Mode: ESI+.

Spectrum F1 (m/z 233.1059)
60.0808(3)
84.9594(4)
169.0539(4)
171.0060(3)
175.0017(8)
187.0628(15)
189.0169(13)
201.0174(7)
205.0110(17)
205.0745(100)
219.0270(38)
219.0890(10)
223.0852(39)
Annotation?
Mass differences fit C2H4 to 205.0745, C2H6O to 187.0628. tR 668 s.

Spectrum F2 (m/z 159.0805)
72.0444(21)
80.9453(4)
81.0336(11) = C5H5O+ (loss of C6H6)
81.0693(4)
83.9297(4)
90.9766(34)
91.0542(100) = C7H7+ (loss of C4H4O)
95.0861(3)
96.9623(4)
112.9554(6)
113.0188(41)
114.0551(13)
115.0539(4)
116.9660(8)
117.0698(8) = C9H9+ (loss of C2H2O)
127.0347(69)
129.0700(27) = C10H9+ (loss of CH2O)
130.9825(14)
131.0506(3)
131.0855(68) = C10H11+ (loss of CO)
131.1183(4)
141.0694(23) = C11H9+ (loss of H2O)
144.0567(4)
144.9588(3)
144.9992(15)
145.9669(4)
156.9958(4)
159.0797(55) = C11H11O+ precursor
Identity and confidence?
C11H11O+; most likely C11H10O as [M+H]+. No structure assigned. Estimated probability 0.75. tR 663 s.

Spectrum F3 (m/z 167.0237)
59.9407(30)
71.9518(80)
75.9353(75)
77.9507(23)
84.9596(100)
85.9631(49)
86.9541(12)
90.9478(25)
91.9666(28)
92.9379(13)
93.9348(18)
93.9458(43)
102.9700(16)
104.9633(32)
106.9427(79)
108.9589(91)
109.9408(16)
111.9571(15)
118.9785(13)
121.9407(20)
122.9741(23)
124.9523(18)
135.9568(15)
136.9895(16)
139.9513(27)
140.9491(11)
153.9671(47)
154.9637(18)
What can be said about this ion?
Reads as inorganic or metal-containing ion. Estimated probability 0.80. tR 665 s.

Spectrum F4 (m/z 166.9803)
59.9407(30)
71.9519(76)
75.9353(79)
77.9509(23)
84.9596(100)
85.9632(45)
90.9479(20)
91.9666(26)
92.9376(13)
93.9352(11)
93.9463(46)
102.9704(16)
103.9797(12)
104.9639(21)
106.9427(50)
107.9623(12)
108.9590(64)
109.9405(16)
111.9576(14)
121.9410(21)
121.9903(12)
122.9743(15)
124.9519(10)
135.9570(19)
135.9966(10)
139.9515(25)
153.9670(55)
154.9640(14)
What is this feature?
Reads as inorganic or metal-containing ion. Estimated probability 0.80. tR 662 s.

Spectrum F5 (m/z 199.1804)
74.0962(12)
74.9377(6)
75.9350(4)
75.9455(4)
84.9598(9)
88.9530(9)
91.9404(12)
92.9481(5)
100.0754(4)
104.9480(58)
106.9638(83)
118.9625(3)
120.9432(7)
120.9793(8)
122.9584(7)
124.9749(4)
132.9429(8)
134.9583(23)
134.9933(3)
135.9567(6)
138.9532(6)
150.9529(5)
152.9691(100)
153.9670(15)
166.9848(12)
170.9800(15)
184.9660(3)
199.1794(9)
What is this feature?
Reads as inorganic or metal-containing ion. Estimated probability 0.80. tR 668 s.

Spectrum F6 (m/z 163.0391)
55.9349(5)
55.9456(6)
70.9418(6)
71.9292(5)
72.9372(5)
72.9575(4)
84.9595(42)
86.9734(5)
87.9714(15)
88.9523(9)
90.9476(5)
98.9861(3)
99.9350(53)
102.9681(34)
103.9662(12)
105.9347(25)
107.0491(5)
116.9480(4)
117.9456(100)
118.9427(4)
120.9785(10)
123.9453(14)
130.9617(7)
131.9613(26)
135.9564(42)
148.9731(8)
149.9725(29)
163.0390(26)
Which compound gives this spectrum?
Reads as inorganic or metal-containing ion. Estimated probability 0.80. tR 669 s.

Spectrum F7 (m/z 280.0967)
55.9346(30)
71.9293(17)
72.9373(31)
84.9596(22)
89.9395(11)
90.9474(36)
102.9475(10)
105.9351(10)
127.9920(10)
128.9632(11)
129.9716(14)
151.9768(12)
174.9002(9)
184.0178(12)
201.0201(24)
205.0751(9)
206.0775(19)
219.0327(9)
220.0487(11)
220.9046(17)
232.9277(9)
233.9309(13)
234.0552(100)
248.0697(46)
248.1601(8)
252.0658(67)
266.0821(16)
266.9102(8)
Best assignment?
Mass differences fit C2H4 to 252.0658, CH4O to 248.0697, C2H6O to 234.0552. Ranked ion formulas (unconfirmed): C17H14NO3+ (31% of fragment height). If right, neutral C17H13NO3, [M+H]+. If C17H14NO3+: fragments: 252.0658 C15H10NO3+, 248.0697 C16H10NO2+, 234.0552 C15H8NO2+. tR 669 s.

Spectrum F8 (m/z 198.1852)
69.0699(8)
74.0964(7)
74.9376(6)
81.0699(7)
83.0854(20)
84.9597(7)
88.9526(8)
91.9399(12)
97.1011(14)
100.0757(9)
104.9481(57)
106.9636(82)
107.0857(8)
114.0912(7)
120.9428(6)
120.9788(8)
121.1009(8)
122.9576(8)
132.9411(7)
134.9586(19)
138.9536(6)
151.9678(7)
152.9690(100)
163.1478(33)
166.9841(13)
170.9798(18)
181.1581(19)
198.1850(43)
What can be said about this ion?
Best ion formula, uncertain: C12H24NO+. Much of the strong signal is not assigned to this ion. tR 662 s.

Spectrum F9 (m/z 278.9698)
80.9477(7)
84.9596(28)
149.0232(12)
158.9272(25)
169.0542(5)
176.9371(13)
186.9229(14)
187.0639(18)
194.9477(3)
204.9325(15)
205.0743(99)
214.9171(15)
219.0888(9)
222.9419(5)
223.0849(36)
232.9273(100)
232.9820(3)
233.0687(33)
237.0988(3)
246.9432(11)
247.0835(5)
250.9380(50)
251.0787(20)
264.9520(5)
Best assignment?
Reads as inorganic or metal-containing ion. A better scan would help confirm this. Estimated probability 0.78. tR 668 s.

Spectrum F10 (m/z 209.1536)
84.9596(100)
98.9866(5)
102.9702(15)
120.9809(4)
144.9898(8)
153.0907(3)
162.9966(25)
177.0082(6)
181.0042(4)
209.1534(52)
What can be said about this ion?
Best ion formula, uncertain: C13H21O2+. Another ion of the same compound would help confirm this. Much of the strong signal is not assigned to this ion. tR 671 s.

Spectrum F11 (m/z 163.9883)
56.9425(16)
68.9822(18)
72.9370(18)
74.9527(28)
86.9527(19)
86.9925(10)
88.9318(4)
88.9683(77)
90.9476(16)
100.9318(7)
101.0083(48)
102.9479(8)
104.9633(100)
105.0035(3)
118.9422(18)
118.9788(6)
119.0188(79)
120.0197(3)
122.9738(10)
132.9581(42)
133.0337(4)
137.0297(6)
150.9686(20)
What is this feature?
Reads as inorganic or metal-containing ion. Estimated probability 0.80. tR 669 s.

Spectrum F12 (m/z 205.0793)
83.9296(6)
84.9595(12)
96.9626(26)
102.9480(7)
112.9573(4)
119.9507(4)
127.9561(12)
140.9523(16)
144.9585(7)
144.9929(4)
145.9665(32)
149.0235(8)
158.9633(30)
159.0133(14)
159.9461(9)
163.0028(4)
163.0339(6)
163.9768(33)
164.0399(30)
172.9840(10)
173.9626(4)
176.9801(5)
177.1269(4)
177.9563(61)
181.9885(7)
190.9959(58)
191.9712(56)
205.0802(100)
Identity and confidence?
Best ion formula, uncertain: C11H13N2S+. This spectrum alone may not be enough to confirm it. Much of the strong signal is not assigned to this ion. tR 666 s.

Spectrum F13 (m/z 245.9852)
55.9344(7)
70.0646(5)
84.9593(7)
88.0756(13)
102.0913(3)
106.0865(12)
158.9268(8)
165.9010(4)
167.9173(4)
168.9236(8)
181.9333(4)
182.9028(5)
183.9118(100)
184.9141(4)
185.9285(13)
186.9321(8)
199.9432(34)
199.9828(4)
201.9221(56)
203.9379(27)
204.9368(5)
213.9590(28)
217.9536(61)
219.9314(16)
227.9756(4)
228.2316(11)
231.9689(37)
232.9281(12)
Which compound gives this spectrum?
Reads as inorganic or metal-containing ion. Estimated probability 0.80. tR 667 s.

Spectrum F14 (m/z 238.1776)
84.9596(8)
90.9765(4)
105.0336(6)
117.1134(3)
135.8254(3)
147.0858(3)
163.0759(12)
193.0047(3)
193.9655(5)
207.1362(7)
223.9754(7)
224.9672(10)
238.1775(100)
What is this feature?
The ion is C12H25NNaO2+. Another ion of the same compound would help confirm this. tR 665 s.

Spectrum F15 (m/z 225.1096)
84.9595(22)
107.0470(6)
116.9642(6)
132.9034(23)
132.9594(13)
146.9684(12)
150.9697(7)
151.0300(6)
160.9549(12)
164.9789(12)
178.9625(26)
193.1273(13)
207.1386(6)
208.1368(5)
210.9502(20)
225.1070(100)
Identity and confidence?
Reads as inorganic or metal-containing ion. Estimated probability 0.80. tR 668 s.

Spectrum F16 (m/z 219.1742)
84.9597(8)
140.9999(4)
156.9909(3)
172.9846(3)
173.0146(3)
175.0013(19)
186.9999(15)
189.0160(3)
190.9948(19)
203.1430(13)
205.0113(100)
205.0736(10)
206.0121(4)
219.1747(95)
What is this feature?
Best ion formula, uncertain: C15H23O+. Much of the strong signal is not assigned to this ion. tR 668 s.

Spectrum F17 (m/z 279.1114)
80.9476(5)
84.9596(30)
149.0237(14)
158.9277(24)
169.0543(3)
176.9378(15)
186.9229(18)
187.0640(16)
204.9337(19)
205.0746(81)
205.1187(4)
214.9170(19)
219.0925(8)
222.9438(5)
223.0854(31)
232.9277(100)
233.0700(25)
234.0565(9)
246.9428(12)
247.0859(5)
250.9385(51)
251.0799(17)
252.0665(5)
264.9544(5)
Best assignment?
Mass differences fit C2H4 to 251.0799, C2H6O to 233.0700. tR 669 s.

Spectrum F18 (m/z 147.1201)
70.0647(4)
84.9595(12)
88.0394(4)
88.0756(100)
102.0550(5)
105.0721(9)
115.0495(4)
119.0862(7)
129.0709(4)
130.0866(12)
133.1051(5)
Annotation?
Best ion formula, uncertain: C8H19S+. Much of the strong signal is not assigned to this ion. tR 670 s.

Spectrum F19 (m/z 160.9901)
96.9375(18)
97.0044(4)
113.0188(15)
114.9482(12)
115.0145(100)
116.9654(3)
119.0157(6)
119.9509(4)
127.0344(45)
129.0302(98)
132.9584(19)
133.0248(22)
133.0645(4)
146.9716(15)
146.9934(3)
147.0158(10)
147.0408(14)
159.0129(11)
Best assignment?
Reads as magnesium adduct ion (MgC7H5OS+). Estimated probability 0.63. tR 669 s.

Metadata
Sample origin: Mus musculus
Instrument: Q Exactive HF
Material: pancreatic islets
Data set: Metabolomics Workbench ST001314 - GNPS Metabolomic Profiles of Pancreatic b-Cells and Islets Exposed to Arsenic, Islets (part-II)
